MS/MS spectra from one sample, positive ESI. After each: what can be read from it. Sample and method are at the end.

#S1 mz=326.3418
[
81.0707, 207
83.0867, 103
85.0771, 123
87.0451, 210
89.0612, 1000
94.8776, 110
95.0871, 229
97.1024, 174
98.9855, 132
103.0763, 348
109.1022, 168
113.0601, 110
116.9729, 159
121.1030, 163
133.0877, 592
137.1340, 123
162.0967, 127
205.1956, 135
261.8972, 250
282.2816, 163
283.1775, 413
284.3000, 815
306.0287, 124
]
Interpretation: Fragments with one fitting formula: 113.0601 C6H9O2+, 109.1022 C8H13+, 103.0763 C5H11O2+, 87.0451 C4H7O2+, 85.0771 C4H9N2+, 81.0707 C6H9+. It comes off at 6.2 min.

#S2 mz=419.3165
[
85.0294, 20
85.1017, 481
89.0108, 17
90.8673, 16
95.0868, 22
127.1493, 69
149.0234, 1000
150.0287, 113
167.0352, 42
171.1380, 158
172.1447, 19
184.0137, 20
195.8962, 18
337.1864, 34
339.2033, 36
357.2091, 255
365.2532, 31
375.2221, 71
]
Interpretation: [M+H]+ of C26H42O4; a weak lead is Diisononyl phthalate, CC(C)CCCCCCOC(=O)c1ccccc1C(=O)OCCCCCCC(C)C or something close to it. Confidence 0.55. It comes off at 6.2 min.
Fragment ions: 171.1380 = C10H19O2+; 167.0352 = C8H7O4+; 149.0234 = C8H5O3+; 127.1493 = C9H19+; 85.1017 = C6H13+
Structure candidates for C26H42O4 [M+H]+, most likely first: Diisononyl phthalate, CC(C)CCCCCCOC(=O)c1ccccc1C(=O)OCCCCCCC(C)C, p=55%; Dinonyl phthalate, CCCCCCCCCOC(=O)c1ccccc1C(=O)OCCCCCCCCC, p=4%; not listed, p=41%

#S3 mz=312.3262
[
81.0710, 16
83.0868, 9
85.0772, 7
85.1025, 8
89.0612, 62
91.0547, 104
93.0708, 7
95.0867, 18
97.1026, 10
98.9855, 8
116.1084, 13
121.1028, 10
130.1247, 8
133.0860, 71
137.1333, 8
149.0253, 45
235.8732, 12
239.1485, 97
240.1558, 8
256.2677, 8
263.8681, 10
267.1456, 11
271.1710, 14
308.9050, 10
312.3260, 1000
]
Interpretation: Composition C20H42NO+; not identified further. A better scan would help confirm this. It comes off at 6.1 min.

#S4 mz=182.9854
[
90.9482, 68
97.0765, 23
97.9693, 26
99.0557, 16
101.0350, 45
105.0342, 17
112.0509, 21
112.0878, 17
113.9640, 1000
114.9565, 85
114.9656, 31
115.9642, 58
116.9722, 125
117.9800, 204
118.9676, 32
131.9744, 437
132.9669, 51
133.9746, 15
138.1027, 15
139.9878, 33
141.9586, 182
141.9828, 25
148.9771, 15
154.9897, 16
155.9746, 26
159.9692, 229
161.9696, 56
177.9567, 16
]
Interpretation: Reads as inorganic or metal-containing ion. Confidence 0.80. It comes off at 6.1 min.

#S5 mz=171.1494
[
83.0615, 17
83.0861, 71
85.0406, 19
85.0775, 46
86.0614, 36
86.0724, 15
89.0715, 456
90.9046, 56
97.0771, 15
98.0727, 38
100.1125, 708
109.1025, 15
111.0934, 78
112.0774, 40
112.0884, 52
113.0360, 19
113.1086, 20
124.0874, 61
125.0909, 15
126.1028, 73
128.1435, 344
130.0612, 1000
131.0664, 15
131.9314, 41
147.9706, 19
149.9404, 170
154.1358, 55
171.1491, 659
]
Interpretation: Tentative composition C9H19N2O+. Confidence 0.64. It comes off at 6.2 min.
Fragment ions: 171.1491 = C9H19N2O+ precursor; 128.1435 = C8H18N+ (loss of HNCO); 100.1125 = C6H14N+ (loss of C3H5NO); 89.0715 = C3H9N2O+ (loss of C6H10); 83.0861 = C6H11+ (loss of C3H8N2O)

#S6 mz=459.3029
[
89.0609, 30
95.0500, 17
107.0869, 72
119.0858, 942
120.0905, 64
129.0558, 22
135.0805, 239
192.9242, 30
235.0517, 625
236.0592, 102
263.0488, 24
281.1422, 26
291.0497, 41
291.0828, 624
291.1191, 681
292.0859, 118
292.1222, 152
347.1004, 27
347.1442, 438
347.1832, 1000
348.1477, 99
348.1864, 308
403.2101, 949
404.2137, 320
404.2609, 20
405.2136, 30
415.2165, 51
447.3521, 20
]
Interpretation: Composition C28H44O3P+; not identified further. A better scan would help confirm this. Some main peaks are unassigned, so the spectrum may be mixed. It comes off at 6.1 min.

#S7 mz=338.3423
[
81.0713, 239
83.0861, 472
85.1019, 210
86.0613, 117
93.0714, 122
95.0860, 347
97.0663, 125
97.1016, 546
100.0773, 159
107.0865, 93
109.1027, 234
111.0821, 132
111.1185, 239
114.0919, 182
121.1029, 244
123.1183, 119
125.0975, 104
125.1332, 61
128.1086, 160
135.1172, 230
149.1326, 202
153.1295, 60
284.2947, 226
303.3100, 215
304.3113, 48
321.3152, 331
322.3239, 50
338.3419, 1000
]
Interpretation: C22H44NO+; most likely C22H43NO as [M+H]+. No structure assigned. Confidence 0.96. It comes off at 6.2 min.
Fragment ions: 338.3419 = C22H44NO+ precursor; 321.3152 = C22H41O+ (loss of NH3); 284.2947 = C18H38NO+ (loss of C4H6); 149.1326 = C11H17+; 135.1172 = C10H15+; 125.1332 = C9H17+; 114.0919 = C6H12NO+; 107.0865 = C8H11+; 97.1016 = C7H13+; 95.0860 = C7H11+; 86.0613 = C4H8NO+; 85.1019 = C6H13+; 83.0861 = C6H11+

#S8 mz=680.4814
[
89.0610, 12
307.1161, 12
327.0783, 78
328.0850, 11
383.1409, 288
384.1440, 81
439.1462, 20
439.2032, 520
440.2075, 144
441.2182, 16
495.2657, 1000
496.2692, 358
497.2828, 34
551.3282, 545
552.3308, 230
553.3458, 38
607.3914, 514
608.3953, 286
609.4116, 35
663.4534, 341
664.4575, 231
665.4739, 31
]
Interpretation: Likely Tris(2,4-di-tert-butylphenyl)phosphate, CC(C)(C)c1ccc(OP(=O)(Oc2ccc(C(C)(C)C)cc2C(C)(C)C)Oc2ccc(C(C)(C)C)cc2C(C)(C)C)c(C(C)(C)C)c1 (C42H63O4P, [M+NH4]+). Confidence 0.86. It comes off at 6.1 min.
Fragment ions: 663.4534 = C42H64O4P+ (loss of NH3); 607.3914 = C38H56O4P+ (loss of C4H11N); 551.3282 = C34H48O4P+; 495.2657 = C30H40O4P+; 439.2032 = C26H32O4P+; 383.1409 = C22H24O4P+; 327.0783 = C18H16O4P+
Structure candidates for C42H63O4P [M+NH4]+, most likely first: Tris(2,4-di-tert-butylphenyl)phosphate, CC(C)(C)c1ccc(OP(=O)(Oc2ccc(C(C)(C)C)cc2C(C)(C)C)Oc2ccc(C(C)(C)C)cc2C(C)(C)C)c(C(C)(C)C)c1, p=86%; not listed, p=14%

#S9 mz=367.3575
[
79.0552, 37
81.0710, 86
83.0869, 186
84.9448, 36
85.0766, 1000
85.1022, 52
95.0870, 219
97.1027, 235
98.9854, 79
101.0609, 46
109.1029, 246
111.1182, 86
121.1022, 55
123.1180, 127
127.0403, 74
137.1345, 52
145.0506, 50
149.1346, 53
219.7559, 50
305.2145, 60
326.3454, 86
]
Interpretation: Fragments with one fitting formula: 121.1022 C9H13+, 85.1022 C6H13+, 85.0766 C4H9N2+. It comes off at 6.2 min.

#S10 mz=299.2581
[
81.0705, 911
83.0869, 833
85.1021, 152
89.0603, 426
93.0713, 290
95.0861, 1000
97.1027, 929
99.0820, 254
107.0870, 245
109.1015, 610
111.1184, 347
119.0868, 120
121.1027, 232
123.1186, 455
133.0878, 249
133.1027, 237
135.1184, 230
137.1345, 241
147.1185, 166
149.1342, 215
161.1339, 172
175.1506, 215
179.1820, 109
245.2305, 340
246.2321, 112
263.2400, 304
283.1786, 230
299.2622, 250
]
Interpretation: Composition C18H35O3+; not identified further. Possibly formed in the source. It comes off at 6.1 min.

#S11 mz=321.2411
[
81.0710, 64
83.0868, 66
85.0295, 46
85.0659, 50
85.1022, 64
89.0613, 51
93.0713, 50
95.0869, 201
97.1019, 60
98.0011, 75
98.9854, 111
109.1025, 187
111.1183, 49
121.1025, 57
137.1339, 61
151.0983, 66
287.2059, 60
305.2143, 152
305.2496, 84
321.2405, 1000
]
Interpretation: Composition C18H34NaO3+; not identified further. Another ion of the same compound would help confirm this. It comes off at 6.1 min.

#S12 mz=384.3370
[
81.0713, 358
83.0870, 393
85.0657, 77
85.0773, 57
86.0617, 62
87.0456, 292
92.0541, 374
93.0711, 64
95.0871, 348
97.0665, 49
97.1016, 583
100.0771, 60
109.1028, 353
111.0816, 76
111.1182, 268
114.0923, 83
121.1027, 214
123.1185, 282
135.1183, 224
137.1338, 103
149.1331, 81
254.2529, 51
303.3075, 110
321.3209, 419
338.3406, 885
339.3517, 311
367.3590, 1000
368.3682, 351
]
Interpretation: Fragments with one fitting formula: 149.1331 C11H17+, 114.0923 C6H12NO+, 97.1016 C7H13+, 85.0657 C5H9O+. It comes off at 6.2 min.

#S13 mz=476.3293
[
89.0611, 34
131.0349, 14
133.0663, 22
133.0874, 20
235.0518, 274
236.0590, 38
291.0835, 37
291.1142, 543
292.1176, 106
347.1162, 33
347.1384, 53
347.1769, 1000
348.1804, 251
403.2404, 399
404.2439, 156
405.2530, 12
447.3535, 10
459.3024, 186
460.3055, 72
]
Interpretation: Tentatively bis(2,4-ditert-butylphenyl) hydrogen phosphite, CC(C)(C)c1ccc(OP(O)Oc2ccc(C(C)(C)C)cc2C(C)(C)C)c(C(C)(C)C)c1 (C28H43O3P, [M+NH4]+). Likely class: Benzene and substituted derivatives. Confidence 0.58. It comes off at 6.1 min.
Fragment ions: 459.3024 = C28H44O3P+ (loss of NH3); 403.2404 = C24H36O3P+ (loss of C4H11N); 347.1769 = C20H28O3P+; 291.1142 = C16H20O3P+; 235.0518 = C12H12O3P+
Structure candidates for C28H43O3P [M+NH4]+, most likely first: bis(2,4-ditert-butylphenyl) hydrogen phosphite, CC(C)(C)c1ccc(OP(O)Oc2ccc(C(C)(C)C)cc2C(C)(C)C)c(C(C)(C)C)c1, p=58%; not listed, p=42%

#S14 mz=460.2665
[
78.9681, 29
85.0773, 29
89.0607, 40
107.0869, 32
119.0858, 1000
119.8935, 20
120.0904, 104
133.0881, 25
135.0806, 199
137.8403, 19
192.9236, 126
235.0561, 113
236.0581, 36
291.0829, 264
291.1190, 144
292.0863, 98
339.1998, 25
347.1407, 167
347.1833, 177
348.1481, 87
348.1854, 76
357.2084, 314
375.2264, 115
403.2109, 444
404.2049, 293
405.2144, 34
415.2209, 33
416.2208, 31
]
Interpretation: Mass differences fit C4H8 to 404.2049. Fragments with one fitting formula: 119.0858 C9H11+. It comes off at 6.1 min.

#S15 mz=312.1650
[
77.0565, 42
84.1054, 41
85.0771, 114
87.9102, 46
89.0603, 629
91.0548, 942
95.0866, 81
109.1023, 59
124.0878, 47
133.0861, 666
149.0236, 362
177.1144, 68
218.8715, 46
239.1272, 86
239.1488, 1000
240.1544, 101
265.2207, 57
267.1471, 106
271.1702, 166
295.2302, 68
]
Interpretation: Tentative formulas, best first: C12H26NO8+ 0.70. Top candidate: [M+NH4]+ of C12H22O8. If C12H26NO8+: assigned ions: 239.1488 C10H23O6+, 149.0236 C8H5O3+, 133.0861 C6H13O3+, 109.1023 C8H13+, 95.0866 C7H11+, 91.0548 C7H7+, 89.0603 C4H9O2+. It comes off at 6.2 min.

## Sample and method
Listed for the study as a whole: Homo sapiens, environmental samples
Mass spectrometer: Orbitrap (Q-Exactive)
Preparation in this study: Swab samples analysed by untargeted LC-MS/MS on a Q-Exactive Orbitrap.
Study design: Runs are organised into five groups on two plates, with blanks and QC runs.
Material: swab
Repository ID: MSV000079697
